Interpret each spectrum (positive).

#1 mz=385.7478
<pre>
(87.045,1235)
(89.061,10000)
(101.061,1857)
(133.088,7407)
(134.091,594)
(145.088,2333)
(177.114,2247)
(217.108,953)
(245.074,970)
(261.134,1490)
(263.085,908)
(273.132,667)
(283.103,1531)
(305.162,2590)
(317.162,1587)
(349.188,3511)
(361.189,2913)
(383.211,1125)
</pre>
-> Fragments with one fitting formula: 89.061 C4H9O2+, 87.045 C4H7O2+. Possible markers: 89.061 (polyethylene glycol unit). No confident formula. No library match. It comes off at 208 s.

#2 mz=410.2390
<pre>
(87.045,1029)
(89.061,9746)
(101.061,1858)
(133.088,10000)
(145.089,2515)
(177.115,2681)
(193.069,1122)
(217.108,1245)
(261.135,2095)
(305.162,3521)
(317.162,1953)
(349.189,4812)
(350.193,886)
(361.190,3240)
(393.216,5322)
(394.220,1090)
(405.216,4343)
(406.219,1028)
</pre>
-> Mass differences fit NH3 to 393.216. Tentative formulas, best first: C18H36NO9+ 0.70. The first would be C18H32O9 as [M+NH4]+. If C18H36NO9+: peaks explained: 393.216 C18H33O9+, 361.190 C17H29O8+, 349.189 C16H29O8+, 317.162 C15H25O7+, 305.162 C14H25O7+, 261.135 C12H21O6+, 217.108 C10H17O5+, 177.115 C8H17O4+, 145.089 C7H13O3+, 133.088 C6H13O3+, 101.061 C5H9O2+, 89.061 C4H9O2+, 87.045 C4H7O2+. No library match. It comes off at 209 s.

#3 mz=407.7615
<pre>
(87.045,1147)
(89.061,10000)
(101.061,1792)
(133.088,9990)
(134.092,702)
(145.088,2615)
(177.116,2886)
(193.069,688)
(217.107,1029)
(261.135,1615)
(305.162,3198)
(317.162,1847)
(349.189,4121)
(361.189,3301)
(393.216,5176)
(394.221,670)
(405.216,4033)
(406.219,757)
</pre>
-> Fragments with one fitting formula: 89.061 C4H9O2+, 87.045 C4H7O2+. Possible markers: 89.061 (polyethylene glycol unit). No confident formula. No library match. It comes off at 210 s.

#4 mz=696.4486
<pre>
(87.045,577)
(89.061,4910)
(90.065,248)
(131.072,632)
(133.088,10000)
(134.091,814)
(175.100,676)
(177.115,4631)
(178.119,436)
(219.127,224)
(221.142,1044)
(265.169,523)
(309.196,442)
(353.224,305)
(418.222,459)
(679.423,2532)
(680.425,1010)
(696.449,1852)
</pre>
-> Mass differences fit NH3 to 679.423. Fragments with one fitting formula: 89.061 C4H9O2+, 87.045 C4H7O2+. Possible markers: 89.061 (polyethylene glycol unit). Tentative formulas, best first: C36H62N3O10+ 0.08. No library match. It comes off at 210 s.

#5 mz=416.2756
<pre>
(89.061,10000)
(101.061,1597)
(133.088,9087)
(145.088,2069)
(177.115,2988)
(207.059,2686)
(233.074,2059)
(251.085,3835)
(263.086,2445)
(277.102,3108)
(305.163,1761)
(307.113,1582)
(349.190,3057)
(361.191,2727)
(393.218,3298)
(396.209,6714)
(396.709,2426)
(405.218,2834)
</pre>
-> Fragments with one fitting formula: 89.061 C4H9O2+. Possible markers: 89.061 (polyethylene glycol unit). No confident formula. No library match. It comes off at 212 s.

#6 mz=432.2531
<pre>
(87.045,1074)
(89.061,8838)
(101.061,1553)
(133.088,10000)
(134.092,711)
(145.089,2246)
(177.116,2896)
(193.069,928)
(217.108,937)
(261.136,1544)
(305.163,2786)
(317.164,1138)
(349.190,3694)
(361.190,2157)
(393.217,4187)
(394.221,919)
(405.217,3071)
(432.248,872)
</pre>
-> Fragments with one fitting formula: 89.061 C4H9O2+, 87.045 C4H7O2+. Possible markers: 89.061 (polyethylene glycol unit). No confident formula. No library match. It comes off at 212 s.

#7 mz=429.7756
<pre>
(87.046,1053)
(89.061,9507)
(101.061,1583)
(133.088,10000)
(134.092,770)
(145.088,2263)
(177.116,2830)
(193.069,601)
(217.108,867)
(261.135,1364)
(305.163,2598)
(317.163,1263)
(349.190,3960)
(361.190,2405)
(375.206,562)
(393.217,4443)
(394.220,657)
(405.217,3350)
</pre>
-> Fragments with one fitting formula: 89.061 C4H9O2+, 87.046 C4H7O2+. Possible markers: 89.061 (polyethylene glycol unit). No confident formula. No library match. It comes off at 213 s.

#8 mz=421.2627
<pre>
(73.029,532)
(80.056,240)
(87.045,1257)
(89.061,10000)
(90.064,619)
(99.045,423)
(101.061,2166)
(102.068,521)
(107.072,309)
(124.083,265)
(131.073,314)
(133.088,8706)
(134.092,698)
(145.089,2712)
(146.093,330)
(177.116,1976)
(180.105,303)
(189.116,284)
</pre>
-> Fragments with one fitting formula: 89.061 C4H9O2+, 87.045 C4H7O2+, 73.029 C3H5O2+. Possible markers: 89.061 (polyethylene glycol unit). No confident formula. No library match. It comes off at 213 s.

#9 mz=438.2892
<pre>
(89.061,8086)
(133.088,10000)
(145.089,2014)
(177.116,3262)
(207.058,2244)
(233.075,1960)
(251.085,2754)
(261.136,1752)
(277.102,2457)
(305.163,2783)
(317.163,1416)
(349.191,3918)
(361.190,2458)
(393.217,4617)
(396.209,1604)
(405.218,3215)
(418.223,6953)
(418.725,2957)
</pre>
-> Fragments with one fitting formula: 89.061 C4H9O2+. Possible markers: 89.061 (polyethylene glycol unit). No confident formula. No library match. It comes off at 214 s.

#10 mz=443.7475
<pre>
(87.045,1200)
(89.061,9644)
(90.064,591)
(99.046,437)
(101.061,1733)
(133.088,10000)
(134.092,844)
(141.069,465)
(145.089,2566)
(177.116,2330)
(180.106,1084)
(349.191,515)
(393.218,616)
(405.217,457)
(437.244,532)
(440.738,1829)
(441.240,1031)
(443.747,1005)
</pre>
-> Fragments with one fitting formula: 89.061 C4H9O2+, 87.045 C4H7O2+. Possible markers: 89.061 (polyethylene glycol unit). No confident formula. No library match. It comes off at 216 s.

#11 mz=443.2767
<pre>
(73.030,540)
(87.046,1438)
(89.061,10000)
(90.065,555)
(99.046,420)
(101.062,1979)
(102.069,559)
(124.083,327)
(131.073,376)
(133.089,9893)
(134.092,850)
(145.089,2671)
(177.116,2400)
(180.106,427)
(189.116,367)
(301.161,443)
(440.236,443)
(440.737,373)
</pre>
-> Fragments with one fitting formula: 89.061 C4H9O2+, 87.046 C4H7O2+, 73.030 C3H5O2+. Possible markers: 89.061 (polyethylene glycol unit). No confident formula. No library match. It comes off at 217 s.

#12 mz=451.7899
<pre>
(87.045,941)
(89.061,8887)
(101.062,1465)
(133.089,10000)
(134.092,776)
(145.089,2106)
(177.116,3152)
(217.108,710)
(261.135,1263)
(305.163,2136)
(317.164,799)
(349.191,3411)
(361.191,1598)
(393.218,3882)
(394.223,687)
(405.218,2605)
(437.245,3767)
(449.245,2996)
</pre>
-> Fragments with one fitting formula: 89.061 C4H9O2+, 87.045 C4H7O2+. Possible markers: 89.061 (polyethylene glycol unit). No confident formula. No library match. It comes off at 217 s.

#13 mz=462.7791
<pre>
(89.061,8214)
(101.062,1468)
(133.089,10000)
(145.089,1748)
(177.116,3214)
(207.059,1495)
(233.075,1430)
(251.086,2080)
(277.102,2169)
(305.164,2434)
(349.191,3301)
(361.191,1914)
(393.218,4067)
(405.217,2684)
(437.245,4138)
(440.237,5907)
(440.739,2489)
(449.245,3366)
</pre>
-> Fragments with one fitting formula: 89.061 C4H9O2+. Possible markers: 89.061 (polyethylene glycol unit). No confident formula. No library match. It comes off at 217 s.

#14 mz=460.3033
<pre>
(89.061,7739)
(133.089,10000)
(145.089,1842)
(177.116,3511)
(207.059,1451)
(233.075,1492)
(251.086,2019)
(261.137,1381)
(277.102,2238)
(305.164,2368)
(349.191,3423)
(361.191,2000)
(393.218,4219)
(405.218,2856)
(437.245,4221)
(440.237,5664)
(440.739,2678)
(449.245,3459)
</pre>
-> Fragments with one fitting formula: 89.061 C4H9O2+. Possible markers: 89.061 (polyethylene glycol unit). No confident formula. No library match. It comes off at 217 s.

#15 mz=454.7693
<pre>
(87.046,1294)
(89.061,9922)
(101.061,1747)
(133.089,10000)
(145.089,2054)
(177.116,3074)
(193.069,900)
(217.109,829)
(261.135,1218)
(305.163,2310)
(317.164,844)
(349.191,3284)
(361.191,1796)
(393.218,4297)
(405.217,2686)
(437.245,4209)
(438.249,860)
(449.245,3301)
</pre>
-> Fragments with one fitting formula: 89.061 C4H9O2+, 87.046 C4H7O2+. Possible markers: 89.061 (polyethylene glycol unit). No confident formula. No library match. It comes off at 218 s.

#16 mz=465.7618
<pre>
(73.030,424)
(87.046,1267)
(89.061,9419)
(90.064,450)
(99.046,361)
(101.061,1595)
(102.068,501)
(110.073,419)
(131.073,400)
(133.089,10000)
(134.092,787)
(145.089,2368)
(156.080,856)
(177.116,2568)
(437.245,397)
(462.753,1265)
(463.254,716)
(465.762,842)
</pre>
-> Fragments with one fitting formula: 89.061 C4H9O2+, 87.046 C4H7O2+. Possible markers: 89.061 (polyethylene glycol unit). No confident formula. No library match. It comes off at 219 s.

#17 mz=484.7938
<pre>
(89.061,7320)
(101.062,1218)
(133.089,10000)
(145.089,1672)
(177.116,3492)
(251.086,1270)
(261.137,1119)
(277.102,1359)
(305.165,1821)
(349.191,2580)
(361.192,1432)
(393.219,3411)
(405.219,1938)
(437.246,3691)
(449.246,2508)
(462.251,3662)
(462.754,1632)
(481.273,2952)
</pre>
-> Fragments with one fitting formula: 89.061 C4H9O2+. Possible markers: 89.061 (polyethylene glycol unit). No confident formula. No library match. It comes off at 220 s.

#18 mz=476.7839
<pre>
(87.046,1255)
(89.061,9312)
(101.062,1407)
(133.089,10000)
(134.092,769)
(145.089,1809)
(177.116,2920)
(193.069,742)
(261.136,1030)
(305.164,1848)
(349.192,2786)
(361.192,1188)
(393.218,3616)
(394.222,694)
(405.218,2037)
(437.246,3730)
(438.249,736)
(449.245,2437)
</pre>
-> Fragments with one fitting formula: 89.061 C4H9O2+, 87.046 C4H7O2+. Possible markers: 89.061 (polyethylene glycol unit). No confident formula. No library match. It comes off at 221 s.

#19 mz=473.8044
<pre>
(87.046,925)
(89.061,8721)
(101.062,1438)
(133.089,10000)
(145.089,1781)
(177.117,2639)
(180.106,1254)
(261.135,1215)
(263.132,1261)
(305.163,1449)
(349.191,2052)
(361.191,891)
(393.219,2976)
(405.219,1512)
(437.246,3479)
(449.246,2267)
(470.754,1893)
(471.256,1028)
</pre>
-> Fragments with one fitting formula: 89.061 C4H9O2+, 87.046 C4H7O2+. Possible markers: 89.061 (polyethylene glycol unit). No confident formula. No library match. It comes off at 221 s.

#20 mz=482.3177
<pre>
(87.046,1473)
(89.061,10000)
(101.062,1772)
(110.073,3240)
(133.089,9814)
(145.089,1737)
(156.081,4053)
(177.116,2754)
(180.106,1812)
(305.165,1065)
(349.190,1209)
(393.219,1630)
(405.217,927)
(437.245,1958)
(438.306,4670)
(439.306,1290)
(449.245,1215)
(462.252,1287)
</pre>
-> Fragments with one fitting formula: 89.061 C4H9O2+, 87.046 C4H7O2+. Possible markers: 89.061 (polyethylene glycol unit). No confident formula. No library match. It comes off at 222 s.

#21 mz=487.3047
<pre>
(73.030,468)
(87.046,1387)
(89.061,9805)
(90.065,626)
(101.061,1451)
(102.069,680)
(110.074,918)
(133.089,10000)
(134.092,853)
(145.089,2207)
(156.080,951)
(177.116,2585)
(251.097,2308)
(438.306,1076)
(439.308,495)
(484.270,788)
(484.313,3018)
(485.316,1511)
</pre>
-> Fragments with one fitting formula: 89.061 C4H9O2+, 87.046 C4H7O2+. Possible markers: 89.061 (polyethylene glycol unit). No confident formula. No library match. It comes off at 223 s.

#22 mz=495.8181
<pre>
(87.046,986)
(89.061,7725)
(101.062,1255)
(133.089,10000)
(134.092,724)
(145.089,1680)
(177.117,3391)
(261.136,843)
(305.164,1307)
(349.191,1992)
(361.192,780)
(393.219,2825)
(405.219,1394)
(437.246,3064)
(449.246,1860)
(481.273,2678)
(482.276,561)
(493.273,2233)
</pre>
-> Fragments with one fitting formula: 89.061 C4H9O2+, 87.046 C4H7O2+. Possible markers: 89.061 (polyethylene glycol unit). No confident formula. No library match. It comes off at 223 s.

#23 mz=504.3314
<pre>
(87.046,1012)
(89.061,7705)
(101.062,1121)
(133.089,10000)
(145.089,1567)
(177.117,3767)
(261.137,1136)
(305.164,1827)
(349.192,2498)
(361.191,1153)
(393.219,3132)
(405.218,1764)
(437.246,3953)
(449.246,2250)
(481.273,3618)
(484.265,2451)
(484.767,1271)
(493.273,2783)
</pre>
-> Fragments with one fitting formula: 89.061 C4H9O2+, 87.046 C4H7O2+. Possible markers: 89.061 (polyethylene glycol unit). No confident formula. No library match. It comes off at 224 s.

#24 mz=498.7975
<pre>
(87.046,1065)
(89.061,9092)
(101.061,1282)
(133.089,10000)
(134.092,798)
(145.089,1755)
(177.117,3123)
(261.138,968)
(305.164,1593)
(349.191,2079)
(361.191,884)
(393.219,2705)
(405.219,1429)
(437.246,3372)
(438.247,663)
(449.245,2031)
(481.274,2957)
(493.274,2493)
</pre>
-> Fragments with one fitting formula: 89.061 C4H9O2+, 87.046 C4H7O2+. Possible markers: 89.061 (polyethylene glycol unit). No confident formula. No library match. It comes off at 224 s.

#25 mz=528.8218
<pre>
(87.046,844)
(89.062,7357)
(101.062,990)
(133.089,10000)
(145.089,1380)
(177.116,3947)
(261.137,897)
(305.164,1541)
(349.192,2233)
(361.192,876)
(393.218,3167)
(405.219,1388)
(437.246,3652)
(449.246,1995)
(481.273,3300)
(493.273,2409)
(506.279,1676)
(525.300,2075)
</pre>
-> Fragments with one fitting formula: 89.062 C4H9O2+, 87.046 C4H7O2+. Possible markers: 89.062 (polyethylene glycol unit). No confident formula. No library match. It comes off at 224 s.

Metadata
Source: Homo sapiens
Mass spectrometer: impact
Method: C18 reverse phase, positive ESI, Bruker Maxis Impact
Material: feces
Clinical group: type 1 diabetes
Extract: methanol-water (1:1)
Dataset: SEED Grants - - Fecal
